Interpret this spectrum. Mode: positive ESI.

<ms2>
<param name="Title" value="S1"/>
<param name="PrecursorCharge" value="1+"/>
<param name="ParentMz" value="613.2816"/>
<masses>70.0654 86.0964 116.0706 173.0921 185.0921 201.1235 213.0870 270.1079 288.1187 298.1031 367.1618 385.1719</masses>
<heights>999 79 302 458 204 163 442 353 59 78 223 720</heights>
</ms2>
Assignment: Low-mass fragments fit 173.0921 C7H13N2O3+, 116.0706 C5H10NO2+, 86.0964 C5H12N+, 70.0654 C4H8N+. Often a marker: 70.0654 (proline immonium); isomers are possible. RT = 1.8 min

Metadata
Source given for the study: environmental samples
Instrument: Q Exactive
Preparation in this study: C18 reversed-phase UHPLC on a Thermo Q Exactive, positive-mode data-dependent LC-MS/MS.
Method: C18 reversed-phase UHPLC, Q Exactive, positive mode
Project: EMP 500 Metabolomics
Repository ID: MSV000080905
